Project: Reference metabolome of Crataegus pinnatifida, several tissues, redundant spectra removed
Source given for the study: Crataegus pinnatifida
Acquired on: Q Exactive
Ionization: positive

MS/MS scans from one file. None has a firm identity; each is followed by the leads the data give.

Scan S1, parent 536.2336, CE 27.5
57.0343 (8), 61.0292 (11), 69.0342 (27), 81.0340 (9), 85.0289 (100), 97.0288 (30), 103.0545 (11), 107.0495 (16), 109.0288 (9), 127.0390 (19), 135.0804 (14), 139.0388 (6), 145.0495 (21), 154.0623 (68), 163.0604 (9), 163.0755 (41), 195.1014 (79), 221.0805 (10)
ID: [M+NH4]+ of C23H34O13; a weak lead is C=CCc1cc(OC)c(OC2OC(COC3OC(CO)C(O)C(O)C3O)C(O)C(O)C2O)c(OC)c1 or something close to it. (p = 0.51).
Candidates for C23H34O13 [M+NH4]+, with the chance of each: C=CCc1cc(OC)c(OC2OC(COC3OC(CO)C(O)C(O)C3O)C(O)C(O)C2O)c(OC)c1: 0.22; something else: 0.78

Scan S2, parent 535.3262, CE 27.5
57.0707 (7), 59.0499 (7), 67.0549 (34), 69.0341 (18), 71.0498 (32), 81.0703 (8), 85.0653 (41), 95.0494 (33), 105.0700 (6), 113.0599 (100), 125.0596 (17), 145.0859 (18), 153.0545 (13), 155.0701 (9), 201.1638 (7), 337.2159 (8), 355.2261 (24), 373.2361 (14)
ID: Likely formula C30H46O8 ([M+H]+, ion C30H47O8+). Likely class: Steroids and steroid derivatives. (p = 0.85)

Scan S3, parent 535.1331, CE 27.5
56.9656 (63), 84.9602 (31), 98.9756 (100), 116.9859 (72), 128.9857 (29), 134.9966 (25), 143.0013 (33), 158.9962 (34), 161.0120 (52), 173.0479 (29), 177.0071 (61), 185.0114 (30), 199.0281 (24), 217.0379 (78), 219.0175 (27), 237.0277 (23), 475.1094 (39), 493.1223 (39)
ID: Losses from the precursor: C2H2O to 493.1223. No confident formula. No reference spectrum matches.

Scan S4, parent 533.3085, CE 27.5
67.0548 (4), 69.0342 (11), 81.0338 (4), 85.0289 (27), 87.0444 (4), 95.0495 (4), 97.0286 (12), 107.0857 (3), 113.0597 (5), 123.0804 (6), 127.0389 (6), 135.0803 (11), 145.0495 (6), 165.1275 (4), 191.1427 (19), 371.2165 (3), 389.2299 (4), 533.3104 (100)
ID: By mass alone: 145.0495 C6H9O4+, 135.0803 C9H11O+, 127.0389 C6H7O3+, 123.0804 C8H11O+, 113.0597 C6H9O2+, 97.0286 C5H5O2+, 95.0495 C6H7O+, 85.0289 C4H5O2+. Tentative formulas, best first: C23H50O11P+ (score 0.25, explains 83%); C28H46NaO8+ (score 0.15, explains 83%). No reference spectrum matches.

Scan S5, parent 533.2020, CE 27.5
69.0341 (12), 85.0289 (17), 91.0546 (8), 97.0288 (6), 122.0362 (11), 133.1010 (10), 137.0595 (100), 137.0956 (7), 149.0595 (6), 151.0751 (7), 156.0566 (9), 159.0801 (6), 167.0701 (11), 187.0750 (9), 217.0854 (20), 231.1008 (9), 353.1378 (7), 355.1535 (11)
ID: Tentative composition C27H33O11+. (p = 0.83)

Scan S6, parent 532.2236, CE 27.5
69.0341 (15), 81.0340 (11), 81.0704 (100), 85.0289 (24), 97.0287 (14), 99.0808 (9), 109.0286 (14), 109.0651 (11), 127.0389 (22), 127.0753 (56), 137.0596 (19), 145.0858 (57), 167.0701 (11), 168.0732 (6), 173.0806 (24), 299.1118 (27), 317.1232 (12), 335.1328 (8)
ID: Tentative composition C20H38NO15+. (p = 0.59).
Candidates for C20H34O15 [M+NH4]+, with the chance of each: COC1C(O)C(C)OC(C)C1OC1OC(COC2OC(C(=O)O)C(O)C(O)C2O)C(O)C(O)C1O: 0.14; COC1OC(CO)C(OC2OC(CO)C(OCCCCC(C(=O)O)C(=O)O)C(O)C2O)C(O)C1O: 0.04; C=CCOC1OC(COC2OC(CO)C(O)C(O)C2O)C(O)C(O)C1OC1OC(CO)C(O)C1O: 0.03; something else: 0.79

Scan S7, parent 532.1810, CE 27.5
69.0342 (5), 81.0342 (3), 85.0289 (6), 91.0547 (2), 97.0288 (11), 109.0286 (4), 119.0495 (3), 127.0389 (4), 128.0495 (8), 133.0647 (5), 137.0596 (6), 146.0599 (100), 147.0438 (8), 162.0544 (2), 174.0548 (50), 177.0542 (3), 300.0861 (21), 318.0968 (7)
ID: Fragments: 300.0861 C16H14NO5+, 174.0548 C10H8NO2+, 146.0599 C9H8NO+, 97.0288 C5H5O2+. Likely formula C26H29NO11 ([M+H]+, ion C26H30NO11+). (p = 0.76)

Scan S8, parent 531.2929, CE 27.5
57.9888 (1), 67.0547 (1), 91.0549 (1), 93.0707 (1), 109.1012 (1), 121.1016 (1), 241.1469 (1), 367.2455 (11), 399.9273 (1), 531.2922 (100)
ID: Fragments: 367.2455 C19H36NaO5+, 121.1016 C9H13+, 109.1012 C8H13+, 93.0707 C7H9+, 91.0549 C7H7+, 67.0547 C5H7+. Tentative composition C28H44NaO8+. (p = 0.74)

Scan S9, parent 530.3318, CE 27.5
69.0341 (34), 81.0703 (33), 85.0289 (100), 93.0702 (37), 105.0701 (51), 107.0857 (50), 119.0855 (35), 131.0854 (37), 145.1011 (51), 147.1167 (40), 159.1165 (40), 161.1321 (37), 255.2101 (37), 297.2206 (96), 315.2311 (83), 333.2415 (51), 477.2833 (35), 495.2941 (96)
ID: Losses from the precursor: H2O + NH3 to 495.2941. Tentative composition C27H48NO9+. (p = 0.86)

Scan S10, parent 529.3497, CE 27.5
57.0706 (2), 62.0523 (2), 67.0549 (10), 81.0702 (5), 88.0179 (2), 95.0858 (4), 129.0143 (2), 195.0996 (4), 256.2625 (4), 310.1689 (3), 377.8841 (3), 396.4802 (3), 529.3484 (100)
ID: Tentative composition C30H50NaO6+. (p = 0.87)

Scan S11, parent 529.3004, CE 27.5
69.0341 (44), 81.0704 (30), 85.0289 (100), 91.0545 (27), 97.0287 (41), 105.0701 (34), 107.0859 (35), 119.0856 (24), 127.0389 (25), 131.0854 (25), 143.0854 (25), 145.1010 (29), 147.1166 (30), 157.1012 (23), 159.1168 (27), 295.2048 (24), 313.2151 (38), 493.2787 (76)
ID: Losses from the precursor: 2 H2O to 493.2787. Fragments: 493.2787 C27H41O8+, 85.0289 C4H5O2+. Tentative composition C27H45O10+. (p = 0.75)

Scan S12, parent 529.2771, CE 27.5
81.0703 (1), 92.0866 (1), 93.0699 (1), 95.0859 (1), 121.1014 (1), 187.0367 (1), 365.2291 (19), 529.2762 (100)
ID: Tentative formulas, best first: C28H42NaO8+ (score 0.64, explains 92%). Top candidate: [M+Na]+ of C28H42O8. Assuming C28H42NaO8+: fragments: 365.2291 C19H34NaO5+, 81.0703 C6H9+. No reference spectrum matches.

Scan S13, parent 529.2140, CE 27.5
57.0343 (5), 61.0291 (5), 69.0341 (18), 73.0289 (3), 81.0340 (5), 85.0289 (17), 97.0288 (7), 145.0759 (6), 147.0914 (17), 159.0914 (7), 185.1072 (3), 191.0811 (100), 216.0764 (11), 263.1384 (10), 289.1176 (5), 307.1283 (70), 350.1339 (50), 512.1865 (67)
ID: Main product ions: 512.1865 C22H30N3O11+, 350.1339 C16H20N3O6+, 307.1283 C15H19N2O5+, 191.0811 C10H11N2O2+, 147.0914 C9H11N2+, 69.0341 C4H5O+. Likely formula C22H29N3O11 ([M+NH4]+, ion C22H33N4O11+). (p = 0.81)

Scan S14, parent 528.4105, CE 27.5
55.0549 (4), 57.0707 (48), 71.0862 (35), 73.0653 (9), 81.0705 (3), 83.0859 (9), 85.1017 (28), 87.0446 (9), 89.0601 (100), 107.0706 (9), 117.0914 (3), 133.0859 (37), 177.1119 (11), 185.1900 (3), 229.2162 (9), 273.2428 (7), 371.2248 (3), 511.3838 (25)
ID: Losses from the precursor: NH3 to 511.3838. Fragments: 133.0859 C6H13O3+, 89.0601 C4H9O2+, 57.0707 C4H9+. Likely CCCCCCCCCCOCCOCCOCCOCCOCCOCCOCCOCCO or a close isomer (C26H54O9, [M+NH4]+). Likely class: Organooxygen compounds. (p = 0.71).
Candidates for C26H54O9 [M+NH4]+, with the chance of each: CCCCCCCCCCOCCOCCOCCOCCOCCOCCOCCOCCO: 0.71; something else: 0.29

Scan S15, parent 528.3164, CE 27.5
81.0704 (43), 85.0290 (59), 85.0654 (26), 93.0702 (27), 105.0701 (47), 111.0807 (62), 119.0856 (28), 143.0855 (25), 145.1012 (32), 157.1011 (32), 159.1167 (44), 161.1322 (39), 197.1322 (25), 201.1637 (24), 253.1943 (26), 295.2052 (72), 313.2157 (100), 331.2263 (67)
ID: Likely formula C27H42O9 ([M+NH4]+, ion C27H46NO9+). Likely class: Steroids and steroid derivatives. (p = 0.98)

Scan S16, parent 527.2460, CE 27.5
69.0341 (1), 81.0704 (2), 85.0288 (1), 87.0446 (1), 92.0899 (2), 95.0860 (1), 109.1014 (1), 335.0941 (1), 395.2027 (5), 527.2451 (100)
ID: Fragment formulas: 109.1014 C8H13+, 95.0860 C7H11+, 87.0446 C4H7O2+, 85.0288 C4H5O2+, 81.0704 C6H9+, 69.0341 C4H5O+. Tentative composition C24H40NaO11+.

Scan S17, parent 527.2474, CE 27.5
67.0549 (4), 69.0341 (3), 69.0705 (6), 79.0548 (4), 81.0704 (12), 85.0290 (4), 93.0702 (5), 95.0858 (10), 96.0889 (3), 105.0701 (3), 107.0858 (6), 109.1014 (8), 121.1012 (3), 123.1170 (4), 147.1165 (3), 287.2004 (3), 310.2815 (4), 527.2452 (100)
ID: By mass alone: 123.1170 C9H15+, 121.1012 C9H13+, 109.1014 C8H13+, 107.0858 C8H11+, 95.0858 C7H11+, 93.0702 C7H9+, 85.0290 C4H5O2+, 81.0704 C6H9+. Tentative formulas, best first: C26H39O11+ (score 0.28, explains 68%). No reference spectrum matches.

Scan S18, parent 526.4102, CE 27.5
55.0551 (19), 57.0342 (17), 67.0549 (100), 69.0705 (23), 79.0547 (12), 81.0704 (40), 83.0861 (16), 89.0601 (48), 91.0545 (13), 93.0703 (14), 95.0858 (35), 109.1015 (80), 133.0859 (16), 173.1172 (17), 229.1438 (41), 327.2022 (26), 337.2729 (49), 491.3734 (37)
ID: Losses from the precursor: H2O + NH3 to 491.3734. Tentative composition C30H56NO6+.

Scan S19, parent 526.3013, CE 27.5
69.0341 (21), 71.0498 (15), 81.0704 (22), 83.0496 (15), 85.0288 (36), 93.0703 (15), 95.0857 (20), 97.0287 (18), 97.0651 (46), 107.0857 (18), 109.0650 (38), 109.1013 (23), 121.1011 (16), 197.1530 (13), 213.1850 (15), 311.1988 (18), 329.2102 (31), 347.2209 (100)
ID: Fragments: 347.2209 C21H31O4+, 109.0650 C7H9O+, 97.0651 C6H9O+, 85.0288 C4H5O2+. Tentative composition C27H44NO9+. (p = 0.80)

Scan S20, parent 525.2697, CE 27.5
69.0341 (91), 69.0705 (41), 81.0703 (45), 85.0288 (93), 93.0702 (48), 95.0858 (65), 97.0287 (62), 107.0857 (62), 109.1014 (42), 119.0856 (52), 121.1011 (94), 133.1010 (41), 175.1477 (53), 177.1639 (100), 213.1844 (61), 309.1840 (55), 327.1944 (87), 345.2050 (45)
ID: Tentative composition C27H41O10+. (p = 0.61)

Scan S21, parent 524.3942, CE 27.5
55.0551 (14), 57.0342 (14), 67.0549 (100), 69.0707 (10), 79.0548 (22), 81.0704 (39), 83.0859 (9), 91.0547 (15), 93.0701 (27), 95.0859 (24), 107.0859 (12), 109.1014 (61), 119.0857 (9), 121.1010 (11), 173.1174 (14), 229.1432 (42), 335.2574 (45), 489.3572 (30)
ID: Losses from the precursor: H2O + NH3 to 489.3572. Tentative composition C30H54NO6+.

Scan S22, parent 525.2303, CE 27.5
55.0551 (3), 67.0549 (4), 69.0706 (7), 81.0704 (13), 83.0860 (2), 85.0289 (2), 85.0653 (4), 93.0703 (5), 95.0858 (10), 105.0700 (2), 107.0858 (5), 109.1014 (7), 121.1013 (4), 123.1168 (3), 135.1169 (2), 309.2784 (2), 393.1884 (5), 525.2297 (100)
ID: Losses from the precursor: C5H8O4 to 393.1884. By mass alone: 123.1168 C9H15+, 121.1013 C9H13+, 109.1014 C8H13+, 107.0858 C8H11+, 95.0858 C7H11+, 93.0703 C7H9+, 85.0653 C5H9O+, 81.0704 C6H9+. Tentative formulas, best first: C24H38NaO11+ (score 0.36, explains 85%). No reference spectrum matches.

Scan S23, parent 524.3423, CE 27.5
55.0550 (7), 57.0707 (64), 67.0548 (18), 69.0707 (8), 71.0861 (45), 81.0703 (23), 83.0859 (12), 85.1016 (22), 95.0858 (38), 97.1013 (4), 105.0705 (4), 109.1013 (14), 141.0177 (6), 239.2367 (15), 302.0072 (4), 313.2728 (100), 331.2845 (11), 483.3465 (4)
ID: Likely formula C25H46O10 ([M+NH4]+, ion C25H50NO10+). Likely class: Fatty Acyls. (p = 1.00).
Candidates for C25H46O10 [M+NH4]+, with the chance of each: CCCCCCCCCCCCCCCC(=O)OCC(O)COC1OC(C(=O)O)C(O)C(O)C1O (in silico): 0.16; CCCCCCCCCCCCCCCC(=O)OCC(CO)OC1OC(C(=O)O)C(O)C(O)C1O (in silico): 0.05; something else: 0.79

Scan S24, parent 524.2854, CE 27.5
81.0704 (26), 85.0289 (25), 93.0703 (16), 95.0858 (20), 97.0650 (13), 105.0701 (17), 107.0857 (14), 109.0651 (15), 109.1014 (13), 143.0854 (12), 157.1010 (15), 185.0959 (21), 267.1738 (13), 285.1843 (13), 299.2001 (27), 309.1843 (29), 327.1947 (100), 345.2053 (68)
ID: Peaks explained: 345.2053 C21H29O4+, 327.1947 C21H27O3+, 299.2001 C20H27O2+. Likely formula C27H38O9 ([M+NH4]+, ion C27H42NO9+). (p = 0.85)

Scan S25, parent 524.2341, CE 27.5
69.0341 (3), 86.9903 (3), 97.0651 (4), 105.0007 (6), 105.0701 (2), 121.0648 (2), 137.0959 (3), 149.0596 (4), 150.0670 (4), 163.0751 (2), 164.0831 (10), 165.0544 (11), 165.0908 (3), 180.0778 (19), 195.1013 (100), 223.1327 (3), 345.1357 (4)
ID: Tentative formulas, best first: C23H42NO8S2+ (score 0.10, explains 89%). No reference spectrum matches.
